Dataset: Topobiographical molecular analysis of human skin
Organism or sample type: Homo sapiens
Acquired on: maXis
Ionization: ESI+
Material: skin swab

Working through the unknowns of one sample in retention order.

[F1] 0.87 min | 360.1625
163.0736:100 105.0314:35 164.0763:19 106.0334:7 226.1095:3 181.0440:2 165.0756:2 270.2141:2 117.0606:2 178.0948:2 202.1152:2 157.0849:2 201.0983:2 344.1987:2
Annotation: Ion formula probably C16H26NO8+. This scan alone may not settle the call.
Peaks: 105.0314 C7H5O+ | 163.0736 C10H11O2+

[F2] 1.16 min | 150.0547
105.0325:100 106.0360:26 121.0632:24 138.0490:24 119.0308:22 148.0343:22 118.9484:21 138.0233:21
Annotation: Ion formula probably C8H8NO2+. This scan alone may not settle the call.

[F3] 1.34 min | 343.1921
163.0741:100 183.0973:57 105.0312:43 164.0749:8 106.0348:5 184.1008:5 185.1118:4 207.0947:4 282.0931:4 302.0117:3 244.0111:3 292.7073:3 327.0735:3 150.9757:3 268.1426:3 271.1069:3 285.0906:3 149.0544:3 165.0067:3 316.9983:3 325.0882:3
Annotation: Ion formula probably C21H27O4+.
Peaks: 105.0312 C7H5O+ | 163.0741 C10H11O2+

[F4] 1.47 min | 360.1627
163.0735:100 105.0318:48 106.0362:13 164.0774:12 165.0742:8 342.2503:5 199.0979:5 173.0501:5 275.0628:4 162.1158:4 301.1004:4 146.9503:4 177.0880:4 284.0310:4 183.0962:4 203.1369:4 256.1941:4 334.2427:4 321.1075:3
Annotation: C16H26NO8+; most likely C16H22O8 as [M+NH4]+. No structure assigned. This scan alone may not settle the call.
Peaks: 105.0318 C7H5O+ | 163.0735 C10H11O2+ | 165.0742 C6H13O5+

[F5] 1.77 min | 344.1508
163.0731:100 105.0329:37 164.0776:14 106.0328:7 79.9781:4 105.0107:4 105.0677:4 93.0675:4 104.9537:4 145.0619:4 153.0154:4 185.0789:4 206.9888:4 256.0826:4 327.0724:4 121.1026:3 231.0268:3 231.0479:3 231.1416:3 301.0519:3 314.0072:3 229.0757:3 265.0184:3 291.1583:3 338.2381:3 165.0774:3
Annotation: Ion formula probably C19H22NO5+. This scan alone may not settle the call.
Peaks: 105.0329 C7H5O+ | 105.0677 C8H9+ | 163.0731 C10H11O2+

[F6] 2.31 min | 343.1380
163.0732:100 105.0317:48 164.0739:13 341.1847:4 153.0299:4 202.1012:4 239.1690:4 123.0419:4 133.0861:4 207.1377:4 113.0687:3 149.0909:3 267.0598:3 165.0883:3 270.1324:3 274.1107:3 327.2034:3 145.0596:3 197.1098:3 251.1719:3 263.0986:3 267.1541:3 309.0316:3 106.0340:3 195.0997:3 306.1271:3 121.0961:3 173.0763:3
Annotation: Ion formula probably C16H23O8+.
Peaks: 105.0317 C7H5O+ | 163.0732 C10H11O2+
Chance of each structure for C16H22O8 [M+H]+: O=C(OCCCOC1OC(CO)C(O)C(O)C1O)c1ccccc1 (in silico) (0.10) | not listed (0.90)

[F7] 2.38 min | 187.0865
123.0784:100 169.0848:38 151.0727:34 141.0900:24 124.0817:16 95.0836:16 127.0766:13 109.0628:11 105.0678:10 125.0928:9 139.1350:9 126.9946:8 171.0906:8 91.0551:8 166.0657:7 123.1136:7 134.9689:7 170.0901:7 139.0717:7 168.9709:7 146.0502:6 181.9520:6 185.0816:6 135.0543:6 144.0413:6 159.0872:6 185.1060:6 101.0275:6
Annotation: Ion formula probably C11H11N2O+. The call may need more than this one scan. Much of the strong signal is not assigned to this ion.

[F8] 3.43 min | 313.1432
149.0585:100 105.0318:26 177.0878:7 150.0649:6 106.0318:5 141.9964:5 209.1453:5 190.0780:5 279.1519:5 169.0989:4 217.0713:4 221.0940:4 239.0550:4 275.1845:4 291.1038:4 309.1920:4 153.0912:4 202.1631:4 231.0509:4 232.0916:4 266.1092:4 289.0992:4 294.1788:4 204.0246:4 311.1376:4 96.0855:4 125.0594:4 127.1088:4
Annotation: Ion formula probably C19H21O4+.
Peaks: 105.0318 C7H5O+ | 149.0585 C9H9O2+ | 153.0912 C9H13O2+ | 169.0989 C13H13+ | 221.0940 C16H13O+

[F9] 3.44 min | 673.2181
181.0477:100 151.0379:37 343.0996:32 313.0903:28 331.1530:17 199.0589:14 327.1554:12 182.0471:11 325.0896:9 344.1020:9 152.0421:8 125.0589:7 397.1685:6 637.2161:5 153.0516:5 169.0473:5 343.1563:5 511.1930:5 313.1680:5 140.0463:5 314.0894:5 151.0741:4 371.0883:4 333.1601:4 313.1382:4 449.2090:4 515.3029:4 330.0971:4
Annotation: Ion formula probably C26H41O20+.
Peaks: 125.0589 C7H9O2+ | 151.0379 C8H7O3+ | 151.0741 C9H11O2+ | 169.0473 C8H9O4+ | 181.0477 C9H9O4+ | 199.0589 C9H11O5+ | 313.0903 C14H17O8+ | 313.1382 C19H21O4+ | 325.0896 C15H17O8+ | 327.1554 C20H23O4+ | 331.1530 C19H23O5+ | 343.0996 C15H19O9+ | 343.1563 C13H27O10+ | 397.1685 C16H29O11+

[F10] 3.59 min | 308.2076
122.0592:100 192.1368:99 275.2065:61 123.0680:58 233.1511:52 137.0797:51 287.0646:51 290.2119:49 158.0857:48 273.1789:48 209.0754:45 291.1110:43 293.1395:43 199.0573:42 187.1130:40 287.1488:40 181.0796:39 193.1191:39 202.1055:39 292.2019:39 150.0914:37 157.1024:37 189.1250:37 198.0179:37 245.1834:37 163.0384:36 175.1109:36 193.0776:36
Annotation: Ion formula probably C14H30NO6+. This scan alone may not settle the call.

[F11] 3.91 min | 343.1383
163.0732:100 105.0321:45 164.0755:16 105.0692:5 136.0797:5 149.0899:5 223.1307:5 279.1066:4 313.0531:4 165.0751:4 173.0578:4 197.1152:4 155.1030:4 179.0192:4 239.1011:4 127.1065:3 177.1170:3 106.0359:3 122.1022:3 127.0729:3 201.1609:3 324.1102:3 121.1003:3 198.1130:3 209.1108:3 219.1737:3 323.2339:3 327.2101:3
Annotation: Ion formula probably C16H23O8+.
Peaks: 105.0321 C7H5O+ | 105.0692 C8H9+ | 163.0732 C10H11O2+ | 223.1307 C13H19O3+
Chance of each structure for C16H22O8 [M+H]+: O=C(OCCCOC1OC(CO)C(O)C(O)C1O)c1ccccc1 (in silico) (0.10) | not listed (0.90)

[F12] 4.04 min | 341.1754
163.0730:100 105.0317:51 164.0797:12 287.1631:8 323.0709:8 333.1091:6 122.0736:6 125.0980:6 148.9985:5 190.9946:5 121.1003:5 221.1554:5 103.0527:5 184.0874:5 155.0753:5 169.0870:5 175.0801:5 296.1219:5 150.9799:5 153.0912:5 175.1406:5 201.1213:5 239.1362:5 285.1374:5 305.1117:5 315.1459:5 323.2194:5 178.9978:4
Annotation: Ion formula probably C21H25O4+.
Peaks: 103.0527 C8H7+ | 105.0317 C7H5O+ | 121.1003 C9H13+ | 153.0912 C9H13O2+ | 163.0730 C10H11O2+ | 169.0870 C9H13O3+ | 287.1631 C18H23O3+

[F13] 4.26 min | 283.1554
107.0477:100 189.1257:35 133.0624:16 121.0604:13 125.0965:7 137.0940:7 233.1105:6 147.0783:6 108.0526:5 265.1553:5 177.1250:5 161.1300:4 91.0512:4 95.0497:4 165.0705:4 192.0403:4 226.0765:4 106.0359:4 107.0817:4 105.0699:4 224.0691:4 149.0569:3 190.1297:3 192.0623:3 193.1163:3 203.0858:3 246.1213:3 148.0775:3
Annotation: Ion formula probably C15H23O5+.
Peaks: 107.0477 C7H7O+ | 125.0965 C8H13O+ | 133.0624 C9H9O+ | 137.0940 C9H13O+ | 147.0783 C10H11O+ | 161.1300 C12H17+ | 177.1250 C12H17O+ | 189.1257 C13H17O+

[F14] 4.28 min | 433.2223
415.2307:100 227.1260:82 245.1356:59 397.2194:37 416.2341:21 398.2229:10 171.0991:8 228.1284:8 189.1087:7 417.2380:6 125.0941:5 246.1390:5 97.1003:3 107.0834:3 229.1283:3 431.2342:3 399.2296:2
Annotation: Ion formula probably C24H33O7+. The call may need more than this one scan.

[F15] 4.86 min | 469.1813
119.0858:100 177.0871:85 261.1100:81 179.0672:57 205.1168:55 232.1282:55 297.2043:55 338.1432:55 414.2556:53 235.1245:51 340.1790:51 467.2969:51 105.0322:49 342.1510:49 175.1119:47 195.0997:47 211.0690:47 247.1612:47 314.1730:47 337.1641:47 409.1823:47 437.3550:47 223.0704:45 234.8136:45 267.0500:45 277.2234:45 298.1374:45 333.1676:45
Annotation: Ion formula probably C24H30NaO8+. This scan alone may not settle the call.
Peaks: 119.0858 C9H11+ | 175.1119 C12H15O+ | 177.0871 C9H14NaO2+ | 205.1168 C11H18NaO2+ | 223.0704 C13H12NaO2+ | 267.0500 C12H11O7+
